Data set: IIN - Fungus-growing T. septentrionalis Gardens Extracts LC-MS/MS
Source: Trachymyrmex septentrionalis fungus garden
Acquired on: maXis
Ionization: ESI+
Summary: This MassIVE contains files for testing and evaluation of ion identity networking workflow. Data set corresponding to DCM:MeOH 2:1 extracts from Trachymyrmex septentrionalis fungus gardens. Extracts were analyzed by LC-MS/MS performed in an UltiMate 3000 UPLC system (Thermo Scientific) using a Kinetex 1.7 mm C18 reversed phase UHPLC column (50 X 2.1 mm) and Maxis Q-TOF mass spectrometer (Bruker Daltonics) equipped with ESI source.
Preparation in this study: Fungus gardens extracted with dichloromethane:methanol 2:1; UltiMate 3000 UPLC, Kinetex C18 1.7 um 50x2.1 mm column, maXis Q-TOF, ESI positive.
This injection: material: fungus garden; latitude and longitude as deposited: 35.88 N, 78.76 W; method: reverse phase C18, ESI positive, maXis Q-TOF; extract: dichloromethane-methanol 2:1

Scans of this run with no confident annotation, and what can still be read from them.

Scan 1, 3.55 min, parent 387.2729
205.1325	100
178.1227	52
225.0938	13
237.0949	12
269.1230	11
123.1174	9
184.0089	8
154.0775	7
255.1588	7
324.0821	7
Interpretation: Ion formula C20H36N4NaO2+; adduct and structure open. A better scan would help confirm this. Estimated probability 0.96.
Peak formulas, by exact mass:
123.1174: C9H15+
178.1227: C11H16NO+
255.1588: C13H20N4Na+

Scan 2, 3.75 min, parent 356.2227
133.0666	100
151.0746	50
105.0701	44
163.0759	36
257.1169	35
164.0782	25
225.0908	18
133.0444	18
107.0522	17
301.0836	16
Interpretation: Best ion formula, uncertain: C22H30NO3+. Some main peaks are unassigned, so the spectrum may be mixed.

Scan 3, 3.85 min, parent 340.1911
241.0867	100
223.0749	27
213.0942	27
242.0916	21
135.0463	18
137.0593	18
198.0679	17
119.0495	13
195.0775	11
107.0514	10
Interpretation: Best ion formula, uncertain: C21H26NO3+. Estimated probability 0.79.
Peak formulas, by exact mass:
119.0495: C8H7O+
137.0593: C8H9O2+
223.0749: C15H11O2+
241.0867: C15H13O3+ (C6H13N lost)

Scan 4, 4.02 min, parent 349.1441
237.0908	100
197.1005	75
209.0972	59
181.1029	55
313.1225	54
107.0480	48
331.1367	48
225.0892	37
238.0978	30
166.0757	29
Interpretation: Best ion formula, uncertain: C22H21O4+. Estimated probability 0.59.
Peak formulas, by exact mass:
107.0480: C7H7O+
209.0972: C15H13O+
225.0892: C15H13O2+
237.0908: C16H13O2+
313.1225: C22H17O2+ (2 H2O lost)

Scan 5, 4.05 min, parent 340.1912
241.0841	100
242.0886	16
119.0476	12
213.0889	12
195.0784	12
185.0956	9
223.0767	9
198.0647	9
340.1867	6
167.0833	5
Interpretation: Best ion formula, uncertain: C21H26NO3+. A better scan would help confirm this. Estimated probability 0.77.
Peak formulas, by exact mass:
185.0956: C13H13O+
223.0767: C15H11O2+
241.0841: C15H13O3+ (C6H13N lost)
340.1867: precursor

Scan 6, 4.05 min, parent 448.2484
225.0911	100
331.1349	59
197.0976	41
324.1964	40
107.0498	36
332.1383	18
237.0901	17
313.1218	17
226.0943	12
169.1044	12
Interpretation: Best ion formula, uncertain: C28H34NO4+. Estimated probability 0.54.
Peak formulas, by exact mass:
107.0498: C7H7O+
197.0976: C14H13O+
225.0911: C15H13O2+
237.0901: C16H13O2+
324.1964: C21H26NO2+

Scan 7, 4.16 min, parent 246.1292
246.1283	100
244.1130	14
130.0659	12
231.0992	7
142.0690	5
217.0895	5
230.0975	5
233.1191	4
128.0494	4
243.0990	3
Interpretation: Low-mass fragments fit 128.0494 C9H6N+.

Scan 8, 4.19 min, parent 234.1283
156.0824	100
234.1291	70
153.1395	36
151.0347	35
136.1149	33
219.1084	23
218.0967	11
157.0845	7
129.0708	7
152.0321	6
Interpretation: Precursor loses C6H6 to 156.0824. Low-mass fragments fit 153.1395 C9H17N2+, 129.0708 C10H9+.

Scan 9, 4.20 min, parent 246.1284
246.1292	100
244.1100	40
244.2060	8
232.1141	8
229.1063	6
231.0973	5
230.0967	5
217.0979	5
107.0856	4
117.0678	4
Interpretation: Ranked ion formulas (unconfirmed): C18H16N+ (27% of fragment height). Low-mass fragments fit 107.0856 C8H11+.

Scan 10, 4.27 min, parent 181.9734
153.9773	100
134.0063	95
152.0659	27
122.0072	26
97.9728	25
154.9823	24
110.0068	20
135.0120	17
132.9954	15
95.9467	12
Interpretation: Best ion formula, uncertain: C7H4NOS2+. May be an in-source fragment. Estimated probability 0.89.
Peak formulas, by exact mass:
110.0068: C5H4NS+ (C2OS lost)
122.0072: C6H4NS+ (COS lost)
134.0063: C7H4NS+ (OS lost)
153.9773: C6H4NS2+ (CO lost)

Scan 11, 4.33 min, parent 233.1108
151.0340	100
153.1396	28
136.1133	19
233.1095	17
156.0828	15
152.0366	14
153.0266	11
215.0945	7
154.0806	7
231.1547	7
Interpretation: Ion formula C13H17N2S+; adduct and structure open. A better scan would help confirm this. Some main peaks are unassigned, so the spectrum may be mixed.

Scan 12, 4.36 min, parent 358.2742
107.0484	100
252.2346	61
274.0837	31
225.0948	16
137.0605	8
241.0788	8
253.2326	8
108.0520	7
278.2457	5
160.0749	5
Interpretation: Best ion formula, uncertain: C23H36NO2+.

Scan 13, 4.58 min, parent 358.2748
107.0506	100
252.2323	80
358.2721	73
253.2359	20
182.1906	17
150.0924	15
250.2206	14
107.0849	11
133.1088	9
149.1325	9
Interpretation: Best ion formula, uncertain: C23H36NO2+.

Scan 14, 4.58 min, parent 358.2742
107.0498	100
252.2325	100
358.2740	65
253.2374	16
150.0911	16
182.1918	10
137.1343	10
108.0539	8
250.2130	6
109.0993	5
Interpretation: Best ion formula, uncertain: C23H36NO2+. Estimated probability 0.81.
Peak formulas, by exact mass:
107.0498: C7H7O+
150.0911: C9H12NO+
252.2325: C16H30NO+
358.2740: precursor
Possible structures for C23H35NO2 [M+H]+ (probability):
CC(C)CN1Cc2ccccc2OCC=CCCCCCCCCC1=O: 13%
something else: 87%

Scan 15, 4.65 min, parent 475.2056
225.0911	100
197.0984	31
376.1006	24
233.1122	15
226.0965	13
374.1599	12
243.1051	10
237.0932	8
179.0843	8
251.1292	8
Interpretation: Unknown.

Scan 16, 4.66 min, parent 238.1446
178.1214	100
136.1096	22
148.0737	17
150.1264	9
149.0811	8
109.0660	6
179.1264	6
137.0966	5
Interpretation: Ion C13H20NO3+, likely [M+H]+ of C13H19NO3; structure open. A better scan would help confirm this. Estimated probability 0.83.
Peak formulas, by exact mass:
109.0660: C7H9O+
137.0966: C9H13O+
150.1264: C10H16N+ (C3H4O3 lost)
178.1214: C11H16NO+ (C2H4O2 lost)

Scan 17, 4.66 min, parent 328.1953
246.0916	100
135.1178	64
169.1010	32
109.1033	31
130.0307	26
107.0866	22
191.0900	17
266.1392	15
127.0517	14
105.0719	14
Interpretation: Low-mass fragments fit 135.1178 C10H15+, 107.0866 C8H11+.

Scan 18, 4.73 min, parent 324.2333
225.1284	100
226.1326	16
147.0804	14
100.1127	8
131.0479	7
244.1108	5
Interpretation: Ranked ion formulas (unconfirmed): C22H30NO+ (68% of fragment height). Top candidate: [M+H]+ of C22H29NO. Under C22H30NO+: fragment formulas: 225.1284 C16H17O+, 147.0804 C10H11O+, 131.0479 C9H7O+, 100.1127 C6H14N+.

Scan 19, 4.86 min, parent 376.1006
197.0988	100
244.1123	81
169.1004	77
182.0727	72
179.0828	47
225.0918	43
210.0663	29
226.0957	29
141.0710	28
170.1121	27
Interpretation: No confident match or formula.

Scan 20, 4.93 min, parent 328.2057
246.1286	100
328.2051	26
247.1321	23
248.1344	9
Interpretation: Ion C24H26N+, likely [M+H]+ of C24H25N; structure open. A better scan would help confirm this. Estimated probability 0.74.
Peak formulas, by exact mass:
246.1286: C18H16N+ (C6H10 lost)
328.2051: precursor

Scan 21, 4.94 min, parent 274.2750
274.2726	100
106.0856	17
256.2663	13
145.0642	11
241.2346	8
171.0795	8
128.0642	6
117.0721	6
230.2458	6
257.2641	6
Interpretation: Best ion formula, uncertain: C16H36NO2+.

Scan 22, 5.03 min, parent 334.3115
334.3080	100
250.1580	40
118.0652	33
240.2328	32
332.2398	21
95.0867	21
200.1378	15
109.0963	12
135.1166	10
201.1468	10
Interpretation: Low-mass fragments fit 135.1166 C10H15+, 118.0652 C8H8N+, 95.0867 C7H11+.

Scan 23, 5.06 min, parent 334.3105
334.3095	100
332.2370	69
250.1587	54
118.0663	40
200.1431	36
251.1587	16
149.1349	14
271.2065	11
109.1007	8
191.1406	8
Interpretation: Unassigned.

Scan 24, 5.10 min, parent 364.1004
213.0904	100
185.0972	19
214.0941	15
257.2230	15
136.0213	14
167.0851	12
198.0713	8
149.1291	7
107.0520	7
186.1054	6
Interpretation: No annotation.

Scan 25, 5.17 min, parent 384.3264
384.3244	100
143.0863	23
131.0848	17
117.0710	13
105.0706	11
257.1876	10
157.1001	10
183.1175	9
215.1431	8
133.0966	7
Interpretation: Best ion formula, uncertain: C26H42NO+. Estimated probability 0.59.
Peak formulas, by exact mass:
105.0706: C8H9+
117.0710: C9H9+
131.0848: C10H11+
143.0863: C11H11+
157.1001: C12H13+
183.1175: C14H15+
215.1431: C15H19O+
257.1876: C18H25O+
384.3244: precursor

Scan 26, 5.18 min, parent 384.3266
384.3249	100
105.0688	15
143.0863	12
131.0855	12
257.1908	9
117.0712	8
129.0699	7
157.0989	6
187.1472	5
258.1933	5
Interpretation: Ranked ion formulas (unconfirmed): C26H42NO+ (61% of fragment height). Top candidate: [M+H]+ of C26H41NO. Under C26H42NO+: fragments: 257.1908 C18H25O+, 187.1472 C14H19+, 143.0863 C11H11+, 131.0855 C10H11+, 129.0699 C10H9+, 105.0688 C8H9+.

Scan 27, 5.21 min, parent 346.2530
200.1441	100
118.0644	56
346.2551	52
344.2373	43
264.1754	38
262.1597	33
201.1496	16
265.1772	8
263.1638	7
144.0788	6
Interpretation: Ranked ion formulas (unconfirmed): C25H32N+ (58% of fragment height). Under C25H32N+: assigned ions: 264.1754 C19H22N+, 262.1597 C19H20N+, 200.1441 C14H18N+, 118.0644 C8H8N+.

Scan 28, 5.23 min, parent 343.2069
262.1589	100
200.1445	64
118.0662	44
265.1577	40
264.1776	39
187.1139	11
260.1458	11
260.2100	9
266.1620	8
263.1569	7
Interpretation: Low-mass fragments fit 118.0662 C8H8N+.

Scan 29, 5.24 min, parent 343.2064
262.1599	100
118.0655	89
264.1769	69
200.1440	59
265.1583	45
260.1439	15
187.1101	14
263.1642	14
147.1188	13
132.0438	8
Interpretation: Precursor loses C6H6 to 265.1583. Low-mass fragments fit 118.0655 C8H8N+.

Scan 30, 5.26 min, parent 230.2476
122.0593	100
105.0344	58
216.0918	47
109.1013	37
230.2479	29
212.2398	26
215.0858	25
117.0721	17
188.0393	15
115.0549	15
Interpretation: Best ion formula, uncertain: C14H32NO+.

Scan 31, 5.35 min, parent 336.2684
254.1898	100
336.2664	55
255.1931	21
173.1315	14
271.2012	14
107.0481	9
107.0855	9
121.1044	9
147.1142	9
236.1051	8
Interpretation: Ion C24H34N+, likely [M+H]+ of C24H33N; structure open. Estimated probability 0.78.
Peak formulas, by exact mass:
107.0855: C8H11+
173.1315: C13H17+
254.1898: C18H24N+ (C6H10 lost)
336.2664: precursor

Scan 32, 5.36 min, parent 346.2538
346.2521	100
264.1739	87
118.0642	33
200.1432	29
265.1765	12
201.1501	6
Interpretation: Ranked ion formulas (unconfirmed): C25H32N+ (54% of fragment height). Under C25H32N+: peaks explained: 264.1739 C19H22N+, 200.1432 C14H18N+, 118.0642 C8H8N+.

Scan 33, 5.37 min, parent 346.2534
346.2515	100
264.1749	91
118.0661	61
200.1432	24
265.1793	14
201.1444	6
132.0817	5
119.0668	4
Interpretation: Ranked ion formulas (unconfirmed): C25H32N+ (55% of fragment height). Under C25H32N+: main product ions: 264.1749 C19H22N+, 200.1432 C14H18N+, 132.0817 C9H10N+, 118.0661 C8H8N+.

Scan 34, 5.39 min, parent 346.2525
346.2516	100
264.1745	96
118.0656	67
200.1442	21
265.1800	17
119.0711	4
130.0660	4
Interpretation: Ranked ion formulas (unconfirmed): C25H32N+ (58% of fragment height). Under C25H32N+: fragment formulas: 264.1745 C19H22N+, 200.1442 C14H18N+, 130.0660 C9H8N+, 118.0656 C8H8N+.
